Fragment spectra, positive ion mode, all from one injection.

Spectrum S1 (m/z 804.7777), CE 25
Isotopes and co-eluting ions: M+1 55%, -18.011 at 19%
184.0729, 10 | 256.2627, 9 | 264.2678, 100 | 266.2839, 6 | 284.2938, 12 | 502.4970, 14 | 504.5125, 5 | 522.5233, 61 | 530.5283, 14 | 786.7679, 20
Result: Best ion formula, uncertain: C52H102NO4+. Confidence 0.56. RT = 16.1 min.
Peaks:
  m/z 786.7679 C52H100NO3+ loss of H2O
  m/z 530.5283 C36H68NO+
  m/z 522.5233 C34H68NO2+
  m/z 504.5125 C34H66NO+
  m/z 502.4970 C34H64NO+
  m/z 266.2839 C18H36N+
  m/z 184.0729 C9H12O4+•

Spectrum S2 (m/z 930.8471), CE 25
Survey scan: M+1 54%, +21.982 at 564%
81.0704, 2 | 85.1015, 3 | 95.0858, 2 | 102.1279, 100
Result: Best ion formula, uncertain: C59H112NO6+. Confidence 0.83. RT = 16.2 min

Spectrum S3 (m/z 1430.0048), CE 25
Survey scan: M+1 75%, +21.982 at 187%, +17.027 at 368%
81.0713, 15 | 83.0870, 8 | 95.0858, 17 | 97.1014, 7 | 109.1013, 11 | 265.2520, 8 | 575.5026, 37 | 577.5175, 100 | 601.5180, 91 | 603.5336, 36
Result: The ion is C79H147O17P2+. Some main peaks are unassigned, so the spectrum may be mixed. RT = 16.2 min

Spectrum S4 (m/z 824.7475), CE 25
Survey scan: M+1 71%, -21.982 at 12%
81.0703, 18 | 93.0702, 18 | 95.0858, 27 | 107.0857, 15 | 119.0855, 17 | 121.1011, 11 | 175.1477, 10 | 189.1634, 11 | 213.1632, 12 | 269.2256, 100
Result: Small ions: 121.1011 C9H13+, 119.0855 C9H11+, 107.0857 C8H11+, 95.0858 C7H11+, 93.0702 C7H9+, 81.0703 C6H9+. No confident formula. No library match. RT = 16.2 min

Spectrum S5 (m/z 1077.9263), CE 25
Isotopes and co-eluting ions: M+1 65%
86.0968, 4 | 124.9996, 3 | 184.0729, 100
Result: Best ion formula, uncertain: C65H126N2O7P+. Confidence 0.64. RT = 16.3 min.
Peaks:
  m/z 184.0729 C5H15NO4P+
  m/z 86.0968 C5H12N+

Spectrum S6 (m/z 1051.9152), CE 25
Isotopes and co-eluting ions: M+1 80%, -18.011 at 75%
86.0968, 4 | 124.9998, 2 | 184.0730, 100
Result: Likely formula C63H120NO7P ([M+NH4]+, ion C63H124N2O7P+). Confidence 0.72. RT = 16.3 min.
Peaks:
  m/z 184.0730 C5H15NO4P+
  m/z 86.0968 C5H12N+
Chance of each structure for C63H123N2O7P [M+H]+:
  CCCCCCCCC=CCCCCCCCCCCCCCC(=O)OC(C=CCCCCCCCCCCCCC)C(COP(=O)([O-])OCC[N+](C)(C)C)NC(=O)CCCCCCCCCCCCCCC 6%
  CCCCCCCCC=CCCCCCCCCCCCC(=O)OC(C=CCCCCCCCCCCCCC)C(COP(=O)([O-])OCC[N+](C)(C)C)NC(=O)CCCCCCCCCCCCCCCCC 4%
  something else 90%

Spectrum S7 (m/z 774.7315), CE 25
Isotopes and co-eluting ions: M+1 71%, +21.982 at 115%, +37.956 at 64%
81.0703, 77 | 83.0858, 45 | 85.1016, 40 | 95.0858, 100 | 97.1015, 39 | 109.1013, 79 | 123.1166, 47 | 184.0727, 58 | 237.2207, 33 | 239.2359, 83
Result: Small ions: 123.1166 C9H15+, 109.1013 C8H13+, 97.1015 C7H13+, 95.0858 C7H11+, 85.1016 C6H13+, 83.0858 C6H11+, 81.0703 C6H9+. No confident formula. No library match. RT = 16.3 min

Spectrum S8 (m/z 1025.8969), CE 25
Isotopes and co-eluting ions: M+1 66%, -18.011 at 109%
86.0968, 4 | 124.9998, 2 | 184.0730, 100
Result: Tentatively CCCCCCCCCCCCC=CC(OC(=O)CCCCCCCCCCCCCCCCCCCCC)C(COP(=O)(O)OCC[N+](C)(C)C)NC(=O)CCCCCCCCCCCCCCCC or a related isomer (C61H121N2O7P, [M+H]+). Class: Organonitrogen compounds. Confidence 0.51. RT = 16.4 min.
Peaks:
  m/z 184.0730 C5H15NO4P+
  m/z 86.0968 C5H12N+

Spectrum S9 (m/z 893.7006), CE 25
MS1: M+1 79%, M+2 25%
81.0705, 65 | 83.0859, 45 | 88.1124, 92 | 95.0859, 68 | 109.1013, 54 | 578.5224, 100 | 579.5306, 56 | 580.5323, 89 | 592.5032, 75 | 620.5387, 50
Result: Best ion formula, uncertain: C55H98KO6+. RT = 16.4 min.
Peaks:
  m/z 620.5387 C39H72O5+•
  m/z 579.5306 C39H72K+
  m/z 578.5224 C39H71K+•
  m/z 109.1013 C8H13+
  m/z 95.0859 C7H11+
  m/z 83.0859 C6H11+
  m/z 81.0705 C6H9+

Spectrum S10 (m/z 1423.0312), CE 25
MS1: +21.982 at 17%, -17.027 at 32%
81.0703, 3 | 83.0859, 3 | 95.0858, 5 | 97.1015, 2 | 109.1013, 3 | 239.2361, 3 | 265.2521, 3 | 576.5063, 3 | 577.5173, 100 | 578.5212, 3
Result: The ion is C77H150NO17P2+. Some main peaks are unassigned, so the spectrum may be mixed. RT = 16.4 min

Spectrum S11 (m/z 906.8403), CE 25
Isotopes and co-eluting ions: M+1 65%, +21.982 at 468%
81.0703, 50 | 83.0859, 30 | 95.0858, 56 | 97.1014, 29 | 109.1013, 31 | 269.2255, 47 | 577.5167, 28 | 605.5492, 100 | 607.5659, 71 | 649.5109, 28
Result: Best ion formula, uncertain: C57H110NO6+. The selected precursor is its M+2 isotope peak. Confidence 0.82. RT = 16.4 min

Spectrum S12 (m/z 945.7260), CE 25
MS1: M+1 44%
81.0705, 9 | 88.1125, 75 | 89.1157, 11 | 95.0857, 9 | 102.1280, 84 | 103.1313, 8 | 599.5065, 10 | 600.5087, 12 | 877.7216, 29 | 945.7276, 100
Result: Small ions: 102.1280 C6H16N+, 95.0857 C7H11+, 88.1125 C5H14N+, 81.0705 C6H9+. No confident formula. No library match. RT = 16.4 min

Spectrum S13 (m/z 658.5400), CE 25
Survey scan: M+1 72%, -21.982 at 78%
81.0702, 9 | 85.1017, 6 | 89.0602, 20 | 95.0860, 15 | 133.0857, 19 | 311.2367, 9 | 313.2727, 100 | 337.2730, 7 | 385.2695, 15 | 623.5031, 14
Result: The ion is C41H72NO5+. RT = 16.5 min

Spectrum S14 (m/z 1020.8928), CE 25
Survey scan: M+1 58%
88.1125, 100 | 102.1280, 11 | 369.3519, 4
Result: Small ions: 102.1280 C6H16N+, 88.1125 C5H14N+. No confident formula. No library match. RT = 16.5 min

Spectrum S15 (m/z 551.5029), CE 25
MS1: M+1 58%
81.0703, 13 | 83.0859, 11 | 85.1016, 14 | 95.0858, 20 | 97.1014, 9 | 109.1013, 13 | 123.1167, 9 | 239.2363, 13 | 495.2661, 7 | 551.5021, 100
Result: Best ion formula, uncertain: C35H67O4+. RT = 16.5 min.
Peaks:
  m/z 551.5021 C35H67O4+ precursor
  m/z 239.2363 C16H31O+
  m/z 123.1167 C9H15+
  m/z 109.1013 C8H13+
  m/z 97.1014 C7H13+
  m/z 95.0858 C7H11+
  m/z 85.1016 C6H13+
  m/z 83.0859 C6H11+
  m/z 81.0703 C6H9+

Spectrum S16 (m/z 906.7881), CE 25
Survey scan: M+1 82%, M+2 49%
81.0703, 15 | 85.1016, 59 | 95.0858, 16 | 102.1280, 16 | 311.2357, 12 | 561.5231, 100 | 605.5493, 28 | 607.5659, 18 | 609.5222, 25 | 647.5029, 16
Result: Best ion formula, uncertain: C59H104NO5+. This ion alone may not settle the call. Confidence 0.85. RT = 16.5 min.
Peaks:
  m/z 607.5659 C39H75O4+
  m/z 605.5493 C39H73O4+
  m/z 561.5231 C37H69O3+
  m/z 102.1280 C6H16N+
  m/z 95.0858 C7H11+
  m/z 85.1016 C6H13+
  m/z 81.0703 C6H9+

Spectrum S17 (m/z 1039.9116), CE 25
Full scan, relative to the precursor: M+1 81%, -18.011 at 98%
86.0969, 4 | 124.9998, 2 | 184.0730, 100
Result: Best ion formula, uncertain: C62H124N2O7P+. Confidence 0.61. RT = 16.5 min.
Peaks:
  m/z 184.0730 C5H15NO4P+
  m/z 86.0969 C5H12N+

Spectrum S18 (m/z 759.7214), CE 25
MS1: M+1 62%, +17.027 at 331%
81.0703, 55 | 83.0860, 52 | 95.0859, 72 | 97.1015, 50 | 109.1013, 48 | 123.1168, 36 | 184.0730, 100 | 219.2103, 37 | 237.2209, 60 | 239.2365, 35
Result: Small ions: 123.1168 C9H15+, 109.1013 C8H13+, 97.1015 C7H13+, 95.0859 C7H11+, 83.0860 C6H11+, 81.0703 C6H9+. No confident formula. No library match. RT = 16.5 min

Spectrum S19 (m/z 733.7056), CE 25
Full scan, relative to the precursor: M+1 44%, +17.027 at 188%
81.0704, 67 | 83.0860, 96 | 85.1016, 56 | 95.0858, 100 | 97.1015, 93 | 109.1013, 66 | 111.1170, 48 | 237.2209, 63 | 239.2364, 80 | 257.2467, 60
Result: Best ion formula, uncertain: C48H93O4+. Class: Glycerolipids. Confidence 0.62. RT = 16.6 min.
Peaks:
  m/z 239.2364 C16H31O+
  m/z 237.2209 C16H29O+
  m/z 111.1170 C8H15+
  m/z 109.1013 C8H13+
  m/z 97.1015 C7H13+
  m/z 95.0858 C7H11+
  m/z 85.1016 C6H13+
  m/z 83.0860 C6H11+
  m/z 81.0704 C6H9+

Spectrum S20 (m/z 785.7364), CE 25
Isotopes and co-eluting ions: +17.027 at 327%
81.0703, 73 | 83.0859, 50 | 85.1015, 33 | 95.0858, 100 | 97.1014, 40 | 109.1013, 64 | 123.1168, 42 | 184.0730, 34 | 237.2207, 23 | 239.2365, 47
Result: Small ions: 123.1168 C9H15+, 109.1013 C8H13+, 97.1014 C7H13+, 95.0858 C7H11+, 85.1015 C6H13+, 83.0859 C6H11+, 81.0703 C6H9+. No confident formula. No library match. RT = 16.6 min

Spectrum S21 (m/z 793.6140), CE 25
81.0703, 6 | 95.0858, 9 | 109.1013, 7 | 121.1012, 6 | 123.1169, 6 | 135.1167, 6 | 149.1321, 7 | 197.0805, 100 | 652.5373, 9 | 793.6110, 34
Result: Small ions: 149.1321 C11H17+, 135.1167 C10H15+, 123.1169 C9H15+, 121.1012 C9H13+, 109.1013 C8H13+, 95.0858 C7H11+, 81.0703 C6H9+. No confident formula. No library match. RT = 16.6 min

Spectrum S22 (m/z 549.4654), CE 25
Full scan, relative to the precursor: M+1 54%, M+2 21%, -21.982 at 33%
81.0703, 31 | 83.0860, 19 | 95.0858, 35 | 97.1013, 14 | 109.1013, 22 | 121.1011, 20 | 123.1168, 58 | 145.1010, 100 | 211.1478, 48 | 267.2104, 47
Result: Best ion formula, uncertain: C38H61O2+. Confidence 0.86. RT = 16.7 min.
Peaks:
  m/z 267.2104 C20H27+
  m/z 211.1478 C16H19+
  m/z 145.1010 C11H13+
  m/z 123.1168 C9H15+
  m/z 121.1011 C9H13+
  m/z 109.1013 C8H13+
  m/z 97.1013 C7H13+
  m/z 95.0858 C7H11+
  m/z 83.0860 C6H11+
  m/z 81.0703 C6H9+

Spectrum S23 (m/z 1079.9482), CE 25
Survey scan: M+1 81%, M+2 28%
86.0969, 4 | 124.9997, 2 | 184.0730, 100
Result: Best ion formula, uncertain: C65H128N2O7P+. Confidence 0.71. RT = 16.7 min.
Peaks:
  m/z 184.0730 C5H15NO4P+
  m/z 86.0969 C5H12N+

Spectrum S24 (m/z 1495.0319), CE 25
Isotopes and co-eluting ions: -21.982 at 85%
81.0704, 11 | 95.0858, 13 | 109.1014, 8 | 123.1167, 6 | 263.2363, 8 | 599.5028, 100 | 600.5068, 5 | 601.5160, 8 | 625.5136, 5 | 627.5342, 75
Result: Best ion formula, uncertain: C83H150NO17P2+. Some main peaks are unassigned, so the spectrum may be mixed. RT = 16.7 min

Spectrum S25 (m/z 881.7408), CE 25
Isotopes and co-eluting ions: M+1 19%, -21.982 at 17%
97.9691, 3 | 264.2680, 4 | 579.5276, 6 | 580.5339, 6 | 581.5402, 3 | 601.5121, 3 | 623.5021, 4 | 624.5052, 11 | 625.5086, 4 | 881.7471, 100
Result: No confident formula. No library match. RT = 16.7 min

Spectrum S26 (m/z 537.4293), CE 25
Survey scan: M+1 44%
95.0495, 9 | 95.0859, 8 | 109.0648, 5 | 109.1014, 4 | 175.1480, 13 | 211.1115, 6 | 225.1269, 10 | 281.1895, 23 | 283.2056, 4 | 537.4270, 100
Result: Candidate ion formulas, none certain: C36H57O3+, score 0.85. If C36H57O3+: fragments: 283.2056 C20H27O+, 281.1895 C20H25O+, 225.1269 C16H17O+, 211.1115 C15H15O+, 175.1480 C13H19+, 109.1014 C8H13+, 109.0648 C7H9O+, 95.0859 C7H11+, 95.0495 C6H7O+. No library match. RT = 16.7 min

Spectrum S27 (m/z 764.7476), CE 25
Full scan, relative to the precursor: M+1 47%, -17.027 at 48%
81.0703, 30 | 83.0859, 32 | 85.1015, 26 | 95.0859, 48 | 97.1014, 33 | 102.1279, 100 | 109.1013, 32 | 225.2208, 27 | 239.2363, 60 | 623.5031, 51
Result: Small ions: 109.1013 C8H13+, 102.1279 C6H16N+, 97.1014 C7H13+, 95.0859 C7H11+, 85.1015 C6H13+, 83.0859 C6H11+, 81.0703 C6H9+. No confident formula. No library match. RT = 16.7 min

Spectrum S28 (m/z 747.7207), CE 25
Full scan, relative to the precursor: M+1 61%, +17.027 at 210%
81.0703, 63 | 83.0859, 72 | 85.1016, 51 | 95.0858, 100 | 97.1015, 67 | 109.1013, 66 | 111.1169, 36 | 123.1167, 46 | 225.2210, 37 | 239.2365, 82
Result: Best ion formula, uncertain: C49H95O4+. Confidence 0.60. RT = 16.8 min.
Peaks:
  m/z 239.2365 C16H31O+
  m/z 225.2210 C15H29O+
  m/z 123.1167 C9H15+
  m/z 111.1169 C8H15+
  m/z 109.1013 C8H13+
  m/z 97.1015 C7H13+
  m/z 95.0858 C7H11+
  m/z 85.1016 C6H13+
  m/z 83.0859 C6H11+
  m/z 81.0703 C6H9+

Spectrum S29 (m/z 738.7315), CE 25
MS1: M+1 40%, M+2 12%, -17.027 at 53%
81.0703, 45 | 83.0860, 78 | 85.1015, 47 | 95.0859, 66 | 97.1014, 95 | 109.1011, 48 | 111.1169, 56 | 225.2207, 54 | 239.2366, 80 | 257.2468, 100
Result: Likely formula C47H92O4 ([M+NH4]+, ion C47H96NO4+). Confidence 0.76. RT = 16.8 min.
Peaks:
  m/z 257.2468 C16H33O2+
  m/z 239.2366 C16H31O+
  m/z 225.2207 C15H29O+
  m/z 111.1169 C8H15+
  m/z 109.1011 C8H13+
  m/z 97.1014 C7H13+
  m/z 95.0859 C7H11+
  m/z 85.1015 C6H13+
  m/z 83.0860 C6H11+
  m/z 81.0703 C6H9+

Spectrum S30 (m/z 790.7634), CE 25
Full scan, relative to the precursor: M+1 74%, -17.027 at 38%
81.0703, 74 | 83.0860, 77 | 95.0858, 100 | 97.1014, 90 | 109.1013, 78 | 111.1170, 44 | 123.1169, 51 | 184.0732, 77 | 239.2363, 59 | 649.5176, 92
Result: Small ions: 123.1169 C9H15+, 111.1170 C8H15+, 109.1013 C8H13+, 97.1014 C7H13+, 95.0858 C7H11+, 83.0860 C6H11+, 81.0703 C6H9+. No confident formula. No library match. RT = 16.8 min

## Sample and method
Organism: Mus musculus
Mass spectrometer: Thermo Q Exactive Plus Orbitrap
Time: 3 h NAC
Material: liver
Treatment: 24 h fasting then N-acetylcysteine
Method: positive mode, reversed phase C18
Genotype: wild type
Sample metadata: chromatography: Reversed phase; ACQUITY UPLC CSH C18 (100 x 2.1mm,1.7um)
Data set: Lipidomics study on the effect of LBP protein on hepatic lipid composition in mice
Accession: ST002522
